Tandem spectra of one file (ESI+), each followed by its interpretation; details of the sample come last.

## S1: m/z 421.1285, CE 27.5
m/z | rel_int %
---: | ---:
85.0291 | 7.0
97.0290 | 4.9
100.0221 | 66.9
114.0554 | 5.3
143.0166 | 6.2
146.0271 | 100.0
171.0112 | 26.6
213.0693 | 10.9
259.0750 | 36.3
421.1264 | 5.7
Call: Mass differences fit C6H10O5 to 259.0750. Low-mass fragments fit 114.0554 C5H8NO2+. Formula candidates: C16H25N2O9S+ (79% of fragment height). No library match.

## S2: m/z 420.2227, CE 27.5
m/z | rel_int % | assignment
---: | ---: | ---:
69.0343 | 7.2 | C4H5O+
137.0964 | 5.5 | C9H13O+
143.0581 | 6.6 | 
144.0658 | 4.9 | C6H10NO3+
156.0657 | 7.6 | C7H10NO3+
177.0547 | 5.5 | C10H9O3+
212.1283 | 44.2 | C11H18NO3+
223.1329 | 13.7 | C13H19O3+
258.1338 | 100.0 | C12H20NO5+
402.1553 | 5.7 | 
Call: Best ion formula, uncertain: C19H34NO9+. (p = 0.59).

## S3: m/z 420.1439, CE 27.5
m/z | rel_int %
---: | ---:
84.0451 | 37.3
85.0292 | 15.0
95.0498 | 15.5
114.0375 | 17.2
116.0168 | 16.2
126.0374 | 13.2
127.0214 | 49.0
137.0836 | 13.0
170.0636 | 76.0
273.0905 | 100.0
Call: Formula candidates: C16H26N3O8S+ (69% of fragment height). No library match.

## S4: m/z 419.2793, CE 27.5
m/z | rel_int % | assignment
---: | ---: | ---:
67.0551 | 88.6 | C5H7+
69.0707 | 33.5 | C5H9+
81.0706 | 95.8 | C6H9+
93.0704 | 32.6 | C7H9+
95.0861 | 77.3 | C7H11+
109.1015 | 37.6 | C8H13+
123.0443 | 97.7 | C7H7O2+
141.0546 | 54.2 | C7H9O3+
153.0547 | 56.3 | C8H9O3+
167.0341 | 100.0 | C8H7O4+
Call: C25H39O5+; most likely C25H38O5 as [M+H]+. No structure assigned. (p = 0.83).

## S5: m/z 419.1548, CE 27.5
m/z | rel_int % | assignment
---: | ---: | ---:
69.0706 | 9.5 | C5H9+
97.0287 | 10.3 | C5H5O2+
123.0443 | 41.4 | C7H7O2+
153.0184 | 100.0 | C7H5O4+
165.0547 | 21.5 | C9H9O3+
171.0287 | 10.6 | C7H7O5+
212.1280 | 19.7 | 
258.1341 | 33.6 | 
315.0706 | 9.3 | C13H15O9+
419.1491 | 33.0 | 
Call: C18H27O11+; most likely C18H26O11 as [M+H]+. No structure assigned. (p = 0.82).

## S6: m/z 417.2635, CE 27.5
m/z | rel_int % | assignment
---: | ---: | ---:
67.0550 | 58.3 | C5H7+
79.0549 | 50.9 | C6H7+
81.0706 | 64.8 | C6H9+
93.0704 | 70.0 | C7H9+
95.0861 | 60.9 | C7H11+
107.0860 | 49.6 | C8H11+
141.0546 | 100.0 | C7H9O3+
167.0340 | 86.5 | C8H7O4+
187.1482 | 46.5 | C14H19+
277.2162 | 41.1 | C18H29O2+
Call: C25H37O5+; most likely C25H36O5 as [M+H]+. No structure assigned. (p = 0.84).
Ranked candidates for C25H36O5 [M+H]+: CCC1OC1CC=CCC=CCCCCCCCC(=O)c1c(O)cc(OC)cc1O (in silico) (12%) | CCC(=O)CCCCCC=CCC=CCCCCC(=O)c1c(O)cc(OC)cc1O (in silico) (3%) | not listed (85%)

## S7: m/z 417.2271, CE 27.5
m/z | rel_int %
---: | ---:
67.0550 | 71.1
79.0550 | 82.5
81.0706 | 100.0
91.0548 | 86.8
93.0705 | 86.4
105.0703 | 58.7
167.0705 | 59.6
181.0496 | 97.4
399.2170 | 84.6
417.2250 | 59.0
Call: Mass differences fit H2O to 399.2170. Low-mass fragments fit 167.0705 C9H11O3+, 105.0703 C8H9+, 93.0705 C7H9+, 91.0548 C7H7+. Possible markers: 91.0548 (benzyl or tropylium). No confident formula. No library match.

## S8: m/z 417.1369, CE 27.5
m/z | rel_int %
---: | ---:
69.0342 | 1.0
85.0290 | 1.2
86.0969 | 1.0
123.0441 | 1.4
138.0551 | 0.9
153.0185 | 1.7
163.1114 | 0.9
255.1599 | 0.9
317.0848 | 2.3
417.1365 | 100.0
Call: Low-mass fragments fit 138.0551 C7H8NO2+, 123.0441 C7H7O2+, 86.0969 C5H12N+, 85.0290 C4H5O2+. Possible markers: 86.0969 (leucine or isoleucine immonium). No confident formula. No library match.

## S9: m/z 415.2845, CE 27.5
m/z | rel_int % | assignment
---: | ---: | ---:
67.0551 | 48.6 | C5H7+
79.0549 | 18.1 | C6H7+
81.0706 | 45.8 | C6H9+
93.0705 | 16.9 | C7H9+
95.0861 | 42.1 | C7H11+
109.1017 | 15.8 | C8H13+
137.0599 | 18.2 | C8H9O2+
167.0705 | 69.9 | C9H11O3+
181.0497 | 100.0 | C9H9O4+
261.2218 | 22.0 | C18H29O+
Call: C26H39O4+; most likely C26H38O4 as [M+H]+. No structure assigned. Class: Organooxygen compounds. (p = 0.85).

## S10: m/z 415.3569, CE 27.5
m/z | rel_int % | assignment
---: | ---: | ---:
67.0551 | 36.3 | C5H7+
69.0707 | 25.8 | C5H9+
81.0706 | 51.1 | C6H9+
93.0704 | 28.0 | C7H9+
95.0861 | 100.0 | C7H11+
107.0859 | 45.6 | C8H11+
109.1015 | 97.2 | C8H13+
119.0859 | 33.1 | C9H11+
121.1017 | 32.9 | C9H13+
415.3557 | 31.2 | C28H47O2+ precursor
Call: C28H47O2+; most likely C28H46O2 as [M+H]+. No structure assigned. (p = 0.82).

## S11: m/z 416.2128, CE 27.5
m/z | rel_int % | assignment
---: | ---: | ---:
73.0656 | 100.0 | C4H9O+
81.0342 | 23.4 | C5H5O+
83.0499 | 29.2 | C5H7O+
85.0291 | 45.0 | C4H5O2+
97.0290 | 29.6 | C5H5O2+
101.0602 | 48.2 | C5H9O2+
106.0292 | 43.7 | 
124.0397 | 55.8 | 
127.0392 | 24.6 | C6H7O3+
268.0822 | 26.1 | 
Call: Best ion formula, uncertain: C16H34NO11+. (p = 0.58).

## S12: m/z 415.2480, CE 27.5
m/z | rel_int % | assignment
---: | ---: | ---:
67.0551 | 64.1 | C5H7+
79.0549 | 69.7 | C6H7+
81.0706 | 100.0 | C6H9+
91.0548 | 80.1 | C7H7+
93.0705 | 66.9 | C7H9+
95.0498 | 65.7 | C6H7O+
105.0703 | 97.2 | C8H9+
119.0859 | 99.5 | C9H11+
167.0342 | 89.7 | C8H7O4+
275.2006 | 79.7 | C18H27O2+
Call: C25H35O5+; most likely C25H34O5 as [M+H]+. No structure assigned. (p = 0.84).

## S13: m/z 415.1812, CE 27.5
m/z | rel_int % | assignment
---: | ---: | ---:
69.0343 | 44.6 | C4H5O+
73.0656 | 100.0 | C4H9O+
85.0291 | 35.8 | C4H5O2+
97.0290 | 23.7 | C5H5O2+
101.0602 | 18.0 | C5H9O2+
117.0550 | 19.1 | C5H9O3+
127.0392 | 21.5 | C6H7O3+
153.0184 | 17.2 | C7H5O4+
153.0758 | 15.4 | C5H13O5+
253.0717 | 18.2 | 
Call: Best ion formula, uncertain: C16H31O12+. (p = 0.63).
Ranked candidates for C16H30O12 [M+H]+: OCCCCOC1OC(COC2OC(CO)C(O)C(O)C2O)C(O)C(O)C1O (18%) | CCC(O)COC1OC(COC2OC(CO)C(O)C(O)C2O)C(O)C(O)C1O (7%) | OCC1OC(OCCCCOC2OC(CO)C(O)C(O)C2O)C(O)C(O)C1O (6%) | OCC1OC(O)C(OCCCCOC2C(O)OC(CO)C(O)C2O)C(O)C1O (5%) | not listed (64%)

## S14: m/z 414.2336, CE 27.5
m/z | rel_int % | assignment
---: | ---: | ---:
57.0344 | 15.4 | C3H5O+
69.0344 | 31.2 | C4H5O+
73.0293 | 69.4 | C3H5O2+
85.0291 | 100.0 | C4H5O2+
97.0290 | 57.2 | C5H5O2+
115.0393 | 25.5 | C5H7O3+
127.0394 | 32.9 | C6H7O3+
133.0498 | 34.6 | C5H9O4+
145.0497 | 50.9 | C6H9O4+
163.0603 | 25.5 | C6H11O5+
Call: Tentatively hexyl 6-O-pentopyranosylhexopyranoside, CCCCCCOC1OC(COC2OCC(O)C(O)C2O)C(O)C(O)C1O or a related isomer (C17H32O10, [M+NH4]+). Class: Fatty Acyls. (p = 0.62).
Ranked candidates for C17H32O10 [M+NH4]+: hexyl 6-O-pentopyranosylhexopyranoside, CCCCCCOC1OC(COC2OCC(O)C(O)C2O)C(O)C(O)C1O (62%) | 1-Hexanol arabinosylglucoside, CCCCCCOC1OC(COC2OC(CO)C(O)C2O)C(O)C(O)C1O (3%) | not listed (35%)

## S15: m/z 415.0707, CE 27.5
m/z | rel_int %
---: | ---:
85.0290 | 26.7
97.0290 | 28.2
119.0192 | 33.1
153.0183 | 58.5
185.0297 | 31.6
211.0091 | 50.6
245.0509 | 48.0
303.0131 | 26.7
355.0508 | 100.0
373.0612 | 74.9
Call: Mass differences fit C2H2O to 373.0612, C2H4O2 to 355.0508. Low-mass fragments fit 97.0290 C5H5O2+, 85.0290 C4H5O2+. No confident formula. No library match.

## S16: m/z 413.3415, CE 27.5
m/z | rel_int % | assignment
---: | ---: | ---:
69.0707 | 44.4 | C5H9+
81.0707 | 47.7 | C6H9+
93.0705 | 40.5 | C7H9+
95.0862 | 100.0 | C7H11+
107.0860 | 42.7 | C8H11+
109.1016 | 72.4 | C8H13+
121.1016 | 52.7 | C9H13+
125.0600 | 84.2 | C7H9O2+
135.1169 | 31.1 | C10H15+
413.3407 | 80.9 | C28H45O2+ precursor
Call: Best ion formula, uncertain: C28H45O2+. (p = 0.76).

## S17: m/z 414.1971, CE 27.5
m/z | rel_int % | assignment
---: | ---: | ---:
69.0343 | 20.1 | C4H5O+
73.0656 | 100.0 | C4H9O+
81.0342 | 19.4 | C5H5O+
85.0291 | 44.7 | C4H5O2+
97.0290 | 59.1 | C5H5O2+
99.0446 | 33.0 | C5H7O2+
117.0550 | 66.0 | C5H9O3+
127.0392 | 34.0 | C6H7O3+
145.0498 | 27.7 | C6H9O4+
245.1023 | 19.2 | 
Call: C16H32NO11+; most likely C16H28O11 as [M+NH4]+. No structure assigned. (p = 0.77).
Ranked candidates for C16H28O11 [M+NH4]+: CC=CCOC1OC(CO)C(OC2OC(CO)C(O)C(O)C2O)C(O)C1O (14%) | C=CCCOC1OC(CO)C(OC2OC(CO)C(O)C(O)C2O)C(O)C1O (13%) | not listed (73%)

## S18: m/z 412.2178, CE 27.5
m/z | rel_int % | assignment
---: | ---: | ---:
55.0551 | 13.0 | C4H7+
69.0343 | 14.2 | C4H5O+
73.0656 | 100.0 | C4H9O+
83.0499 | 10.3 | C5H7O+
85.0291 | 29.4 | C4H5O2+
97.0290 | 45.6 | C5H5O2+
119.0708 | 13.4 | C5H11O3+
127.0392 | 27.8 | C6H7O3+
145.0497 | 21.5 | C6H9O4+
245.1025 | 14.1 | 
Call: C17H34NO10+; most likely C17H30O10 as [M+NH4]+. No structure assigned. (p = 0.83).
Ranked candidates for C17H30O10 [M+NH4]+: 3-Hexenylvicianoside, CCC=CCCOC1OC(COC2OCC(O)C(O)C2O)C(O)C(O)C1O (15%) | CCC=CCCOC1OC(CO)C(O)C(O)C1OC1OCC(O)C(O)C1O (4%) | not listed (81%)

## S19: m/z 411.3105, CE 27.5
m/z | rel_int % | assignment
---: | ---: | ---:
67.0551 | 38.6 | C5H7+
81.0705 | 80.9 | C6H9+
93.0704 | 40.8 | C7H9+
95.0861 | 81.6 | C7H11+
97.0289 | 50.2 | C5H5O2+
105.0703 | 38.5 | C8H9+
107.0859 | 37.8 | C8H11+
109.1016 | 40.8 | C8H13+
115.0394 | 75.4 | C5H7O3+
181.0496 | 100.0 | C9H9O4+
Call: C24H43O5+; most likely C24H42O5 as [M+H]+. No structure assigned. (p = 0.84).

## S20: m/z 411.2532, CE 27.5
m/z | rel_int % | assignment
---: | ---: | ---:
67.0551 | 43.5 | C5H7+
79.0550 | 11.6 | C6H7+
81.0706 | 36.9 | C6H9+
95.0861 | 27.4 | C7H11+
109.1015 | 11.5 | C8H13+
153.0184 | 21.3 | C7H5O4+
181.0497 | 17.2 | C9H9O4+
205.0498 | 38.8 | C11H9O4+
233.0810 | 23.1 | C13H13O4+
411.2532 | 100.0 | C26H35O4+ precursor
Call: Tentatively CCC=CCC=CCC=CCCCCCCCc1cc(=O)c2c(O)cc(O)cc2o1 or a related isomer (C26H34O4, [M+H]+). (p = 0.60).
Ranked candidates for C26H34O4 [M+H]+: CCC=CCC=CCC=CCCCCCCCc1cc(=O)c2c(O)cc(O)cc2o1 (60%) | not listed (40%)

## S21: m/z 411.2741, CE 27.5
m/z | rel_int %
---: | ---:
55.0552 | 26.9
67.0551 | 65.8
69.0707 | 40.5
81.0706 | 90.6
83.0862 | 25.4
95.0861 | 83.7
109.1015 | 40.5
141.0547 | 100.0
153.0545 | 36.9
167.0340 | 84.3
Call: Low-mass fragments fit 153.0545 C8H9O3+, 141.0547 C7H9O3+, 109.1015 C8H13+, 95.0861 C7H11+, 83.0862 C6H11+. No confident formula. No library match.

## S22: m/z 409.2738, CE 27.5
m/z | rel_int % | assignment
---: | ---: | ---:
81.0706 | 43.1 | C6H9+
91.0549 | 38.7 | C7H7+
93.0705 | 43.6 | C7H9+
95.0497 | 39.0 | C6H7O+
95.0861 | 38.8 | C7H11+
105.0704 | 100.0 | C8H9+
119.0858 | 62.3 | C9H11+
145.1013 | 40.6 | C11H13+
147.1170 | 45.0 | C11H15+
221.1538 | 53.7 | C14H21O2+
Call: C27H37O3+; most likely C27H36O3 as [M+H]+. No structure assigned. (p = 0.80).
Ranked candidates for C27H36O3 [M+H]+: Apo-10'-violaxanthal, CC(C=CC=O)=CC=CC=C(C)C=CC=C(C)C=CC12OC1(C)CC(O)CC2(C)C (23%) | CC(C=CC=O)=CC=CC=C(C)C=CC=C(C)C1C=C2C(C)(C)CC(O)CC2(C)O1 (in silico) (5%) | CC(=O)CCCC(C)(C)C(=O)C=CC(C)=CC=CC(C)=CC=CC=C(C)C=CC=O (3%) | not listed (69%)

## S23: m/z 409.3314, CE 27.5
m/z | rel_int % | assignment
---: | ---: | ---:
69.0708 | 47.8 | C5H9+
81.0707 | 100.0 | C6H9+
93.0706 | 49.6 | C7H9+
95.0860 | 80.4 | C7H11+
105.0702 | 65.1 | C8H9+
107.0859 | 63.8 | C8H11+
109.1018 | 46.1 | C8H13+
119.0859 | 62.7 | C9H11+
145.1012 | 50.6 | C11H13+
201.1641 | 51.9 | C15H21+
Call: Best ion formula, uncertain: C25H45O4+. This spectrum alone may not be enough to confirm it. (p = 0.71).

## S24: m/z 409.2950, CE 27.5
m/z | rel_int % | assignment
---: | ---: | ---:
67.0551 | 12.0 | C5H7+
69.0708 | 10.0 | C5H9+
79.0549 | 12.3 | C6H7+
81.0706 | 14.9 | C6H9+
95.0861 | 17.8 | C7H11+
139.0390 | 13.9 | C7H7O3+
153.0184 | 100.0 | C7H5O4+
181.0496 | 20.4 | C9H9O4+
233.0813 | 11.0 | 
391.2844 | 42.2 | C24H39O4+ loss of H2O
Call: Tentatively 14-hydroxy-1-(2,4,6-trihydroxyphenyl)octadecan-1-one, CCCCC(O)CCCCCCCCCCCCC(=O)c1c(O)cc(O)cc1O or a related isomer (C24H40O5, [M+H]+). (p = 0.51).
Ranked candidates for C24H40O5 [M+H]+: 14-hydroxy-1-(2,4,6-trihydroxyphenyl)octadecan-1-one, CCCCC(O)CCCCCCCCCCCCC(=O)c1c(O)cc(O)cc1O (38%) | 4-hydroxy-6-(13-hydroxy-2-oxononadecyl)pyran-2-one, CCCCCCC(O)CCCCCCCCCCC(=O)Cc1cc(O)cc(=O)o1 (8%) | CCCCCCC(O)CCCCCCCCCCC(=O)c1c(O)cc(O)cc1O (in silico) (3%) | not listed (51%)

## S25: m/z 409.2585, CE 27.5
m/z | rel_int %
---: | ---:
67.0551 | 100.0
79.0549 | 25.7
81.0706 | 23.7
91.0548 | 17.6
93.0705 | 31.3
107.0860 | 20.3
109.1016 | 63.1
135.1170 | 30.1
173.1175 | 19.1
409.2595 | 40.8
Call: Low-mass fragments fit 173.1175 C9H17O3+, 135.1170 C10H15+, 109.1016 C8H13+, 107.0860 C8H11+, 93.0705 C7H9+, 91.0548 C7H7+. Possible markers: 91.0548 (benzyl or tropylium). No confident formula. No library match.

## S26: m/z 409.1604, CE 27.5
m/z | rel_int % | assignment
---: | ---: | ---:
239.0819 | 7.2 | 
253.0981 | 8.1 | 
268.0834 | 7.9 | 
271.1078 | 30.5 | C15H15N2O3+
313.1179 | 8.5 | C17H17N2O4+ loss of C2H8O4
323.1030 | 8.6 | C18H15N2O4+ loss of CH10O4
341.1133 | 17.4 | C18H17N2O5+ loss of CH8O3
373.1394 | 15.8 | C19H21N2O6+ loss of 2 H2O
391.1497 | 22.9 | C19H23N2O7+ loss of H2O
409.1604 | 100.0 | C19H25N2O8+ precursor
Call: Best ion formula, uncertain: C19H25N2O8+. (p = 0.81).

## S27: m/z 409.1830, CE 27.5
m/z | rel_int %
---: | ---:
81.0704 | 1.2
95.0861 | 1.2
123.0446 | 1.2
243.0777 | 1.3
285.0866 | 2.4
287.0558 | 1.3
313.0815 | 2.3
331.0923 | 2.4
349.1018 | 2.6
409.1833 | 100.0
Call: Low-mass fragments fit 123.0446 C7H7O2+, 95.0861 C7H11+, 81.0704 C6H9+. No confident formula. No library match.

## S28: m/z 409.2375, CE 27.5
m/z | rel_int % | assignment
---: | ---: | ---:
67.0551 | 13.4 | C5H7+
79.0550 | 17.6 | C6H7+
81.0706 | 12.8 | C6H9+
91.0548 | 12.1 | C7H7+
93.0705 | 17.2 | C7H9+
107.0860 | 11.9 | C8H11+
181.0497 | 46.6 | C9H9O4+
220.0726 | 12.5 | C12H12O4+•
233.0811 | 36.7 | C13H13O4+
409.2372 | 100.0 | C26H33O4+ precursor
Call: Best ion formula, uncertain: C26H33O4+. (p = 0.87).

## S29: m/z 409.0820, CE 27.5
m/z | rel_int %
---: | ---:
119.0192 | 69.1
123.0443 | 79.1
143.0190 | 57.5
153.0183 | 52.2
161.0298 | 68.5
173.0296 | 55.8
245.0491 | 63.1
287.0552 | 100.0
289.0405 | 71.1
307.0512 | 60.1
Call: Low-mass fragments fit 153.0183 C7H5O4+, 123.0443 C7H7O2+. No confident formula. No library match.

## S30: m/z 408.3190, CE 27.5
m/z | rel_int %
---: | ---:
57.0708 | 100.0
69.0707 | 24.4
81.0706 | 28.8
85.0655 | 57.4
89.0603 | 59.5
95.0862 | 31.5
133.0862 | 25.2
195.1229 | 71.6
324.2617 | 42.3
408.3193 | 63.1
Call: Low-mass fragments fit 133.0862 C6H13O3+, 89.0603 C4H9O2+. Possible markers: 133.0862 (polyethylene glycol unit), 89.0603 (polyethylene glycol unit). No confident formula. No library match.

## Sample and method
Organism listed for the study: Syzygium hancei
Acquired on: Q Exactive
Project: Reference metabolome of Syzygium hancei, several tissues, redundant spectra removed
